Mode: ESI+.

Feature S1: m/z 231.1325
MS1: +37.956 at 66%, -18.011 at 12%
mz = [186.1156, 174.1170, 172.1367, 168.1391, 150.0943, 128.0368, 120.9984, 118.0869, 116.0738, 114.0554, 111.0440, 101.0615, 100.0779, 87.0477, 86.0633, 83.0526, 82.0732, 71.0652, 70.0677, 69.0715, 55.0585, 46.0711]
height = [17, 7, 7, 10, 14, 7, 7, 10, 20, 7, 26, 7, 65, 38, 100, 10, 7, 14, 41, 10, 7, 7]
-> Best ion formula, uncertain: C10H19N2O4+. This ion alone may not settle the call. Much of the strong signal is not assigned to this ion. Elutes at 295 s.

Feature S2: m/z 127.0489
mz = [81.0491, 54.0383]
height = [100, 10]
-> Ion formula C5H7N2O2+; adduct and structure open. Much of the strong signal is not assigned to this ion. Elutes at 302 s.

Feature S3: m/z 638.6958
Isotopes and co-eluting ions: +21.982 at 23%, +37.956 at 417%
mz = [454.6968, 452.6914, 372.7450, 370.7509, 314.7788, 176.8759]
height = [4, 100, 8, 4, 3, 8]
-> Reads as inorganic or metal-containing ion. (p = 0.80). Elutes at 298 s.

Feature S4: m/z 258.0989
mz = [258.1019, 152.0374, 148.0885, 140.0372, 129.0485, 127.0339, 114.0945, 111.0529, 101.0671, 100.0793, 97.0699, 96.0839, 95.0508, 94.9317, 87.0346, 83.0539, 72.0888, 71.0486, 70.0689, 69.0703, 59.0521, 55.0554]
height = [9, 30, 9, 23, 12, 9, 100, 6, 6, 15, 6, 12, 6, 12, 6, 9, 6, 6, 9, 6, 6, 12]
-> Small ions: 69.0703 C5H9+, 55.0554 C4H7+. No confident formula. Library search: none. Elutes at 295 s.

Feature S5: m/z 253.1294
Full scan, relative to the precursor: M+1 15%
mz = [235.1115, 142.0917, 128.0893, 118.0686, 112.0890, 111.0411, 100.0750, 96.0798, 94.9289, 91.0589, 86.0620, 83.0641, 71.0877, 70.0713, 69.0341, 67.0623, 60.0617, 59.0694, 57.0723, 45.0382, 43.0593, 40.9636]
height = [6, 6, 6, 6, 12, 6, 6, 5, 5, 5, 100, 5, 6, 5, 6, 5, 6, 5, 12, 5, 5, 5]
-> Small ions: 86.0620 C4H8NO+. No confident formula. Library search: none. Elutes at 296 s.

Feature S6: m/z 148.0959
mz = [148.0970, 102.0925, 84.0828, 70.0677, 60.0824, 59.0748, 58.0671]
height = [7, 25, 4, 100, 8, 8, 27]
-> Ion formula C6H14NO3+; adduct and structure open. Much of the strong signal is not assigned to this ion. Elutes at 295 s.

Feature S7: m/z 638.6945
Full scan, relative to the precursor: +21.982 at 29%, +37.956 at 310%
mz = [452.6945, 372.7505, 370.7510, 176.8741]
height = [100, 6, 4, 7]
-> Reads as inorganic or metal-containing ion. (p = 0.80). Elutes at 302 s.

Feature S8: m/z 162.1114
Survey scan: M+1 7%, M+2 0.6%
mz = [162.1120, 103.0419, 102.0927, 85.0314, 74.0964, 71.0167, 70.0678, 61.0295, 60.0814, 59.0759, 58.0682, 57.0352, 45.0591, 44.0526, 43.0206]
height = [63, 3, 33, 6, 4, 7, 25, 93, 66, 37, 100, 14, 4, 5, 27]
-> Precursor loses C2H4O2 to 102.0927. Small ions: 60.0814 C3H10N+. No confident formula. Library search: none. Elutes at 303 s.

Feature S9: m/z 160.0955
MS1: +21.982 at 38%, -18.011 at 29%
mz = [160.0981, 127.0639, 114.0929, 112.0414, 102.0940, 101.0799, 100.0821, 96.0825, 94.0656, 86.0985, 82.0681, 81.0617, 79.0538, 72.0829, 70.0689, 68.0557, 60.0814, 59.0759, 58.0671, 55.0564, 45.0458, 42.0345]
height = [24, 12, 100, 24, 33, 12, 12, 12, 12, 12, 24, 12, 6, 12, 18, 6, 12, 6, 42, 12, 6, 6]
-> Best ion formula, uncertain: C7H14NO3+. (p = 0.86). Elutes at 295 s.
Peaks:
- 42.0345 C2H4N+ loss of C5H10O3
- 58.0671 C3H8N+ loss of C4H6O3
- 60.0814 C3H10N+ loss of C4H4O3
- 72.0829 C4H10N+ loss of C3H4O3
- 79.0538 C6H7+ loss of CH7NO3
- 86.0985 C5H12N+ loss of C2H2O3
- 94.0656 C6H8N+ loss of CH6O3
- 96.0825 C6H10N+ loss of CH2O2 + H2O
- 112.0414 C5H6NO2+ loss of C2H8O
- 114.0929 C6H12NO+ loss of CH2O2
- 160.0981 C7H14NO3+ precursor

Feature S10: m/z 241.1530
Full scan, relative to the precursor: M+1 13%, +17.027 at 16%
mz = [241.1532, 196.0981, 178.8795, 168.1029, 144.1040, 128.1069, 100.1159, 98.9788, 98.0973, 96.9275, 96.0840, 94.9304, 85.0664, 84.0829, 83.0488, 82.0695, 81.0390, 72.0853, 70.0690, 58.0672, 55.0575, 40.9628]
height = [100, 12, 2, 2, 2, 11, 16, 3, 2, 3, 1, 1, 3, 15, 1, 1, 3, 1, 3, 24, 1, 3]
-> Precursor loses C2H7N to 196.0981. Small ions: 98.0973 C6H12N+, 84.0829 C5H10N+, 58.0672 C3H8N+. Commonly read as 84.0829 (lysine or pipecolate immonium), though other structures fit. No confident formula. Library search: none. Elutes at 303 s.

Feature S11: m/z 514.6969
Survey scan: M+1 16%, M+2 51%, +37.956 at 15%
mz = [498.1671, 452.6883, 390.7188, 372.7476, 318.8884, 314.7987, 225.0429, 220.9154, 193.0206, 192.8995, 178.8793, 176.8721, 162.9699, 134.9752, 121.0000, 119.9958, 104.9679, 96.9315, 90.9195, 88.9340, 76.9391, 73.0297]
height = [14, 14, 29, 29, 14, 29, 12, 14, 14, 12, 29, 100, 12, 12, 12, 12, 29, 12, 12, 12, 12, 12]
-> Small ions: 73.0297 C3H5O2+. No confident formula. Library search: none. Elutes at 297 s.

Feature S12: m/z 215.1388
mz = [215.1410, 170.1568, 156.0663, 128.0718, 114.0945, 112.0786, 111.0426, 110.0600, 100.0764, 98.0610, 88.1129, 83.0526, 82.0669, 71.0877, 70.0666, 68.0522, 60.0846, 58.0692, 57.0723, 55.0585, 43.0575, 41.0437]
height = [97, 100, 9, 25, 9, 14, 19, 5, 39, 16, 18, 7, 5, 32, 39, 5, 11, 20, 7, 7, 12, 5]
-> Best ion formula, uncertain: C10H19N2O3+. Elutes at 296 s.

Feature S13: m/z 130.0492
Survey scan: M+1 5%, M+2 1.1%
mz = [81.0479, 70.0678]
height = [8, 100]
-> Best ion formula, uncertain: C5H8NO3+. Much of the strong signal is not assigned to this ion. Elutes at 303 s.

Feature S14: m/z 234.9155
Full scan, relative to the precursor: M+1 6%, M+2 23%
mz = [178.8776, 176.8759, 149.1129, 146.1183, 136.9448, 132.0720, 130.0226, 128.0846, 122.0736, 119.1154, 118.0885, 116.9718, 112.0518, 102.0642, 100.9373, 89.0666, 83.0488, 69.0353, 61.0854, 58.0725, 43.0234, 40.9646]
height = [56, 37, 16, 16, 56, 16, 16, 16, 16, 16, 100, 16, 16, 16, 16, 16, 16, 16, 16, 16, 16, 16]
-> No confident formula. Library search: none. Elutes at 302 s.

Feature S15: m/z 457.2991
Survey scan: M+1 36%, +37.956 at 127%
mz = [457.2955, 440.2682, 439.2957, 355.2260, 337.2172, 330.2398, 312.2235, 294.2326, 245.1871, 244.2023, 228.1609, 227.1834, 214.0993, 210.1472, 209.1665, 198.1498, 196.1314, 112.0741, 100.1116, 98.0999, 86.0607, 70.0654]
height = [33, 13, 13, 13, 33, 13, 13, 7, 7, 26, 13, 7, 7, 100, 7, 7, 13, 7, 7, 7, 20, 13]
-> Precursor loses H2O to 439.2957. Small ions: 100.1116 C6H14N+, 86.0607 C4H8NO+, 70.0654 C4H8N+. No confident formula. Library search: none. Elutes at 295 s.

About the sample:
Organism or sample type: Haliotis discus hannai
Mass spectrometer: ABI Sciex 5600 TripleTOF
Material: hepatopancreas
Treatment: 31 °C acute heat for 3 hours
Acclimation: 30 °C for 62 days
Method: positive ion mode, HILIC
Sample: heat exposure: group H exposure to 31°C for 3hours; chromatography: HILIC; Acquity UPLC BEH Amide (100 x 2.1mm, 1.7µm)
Dataset: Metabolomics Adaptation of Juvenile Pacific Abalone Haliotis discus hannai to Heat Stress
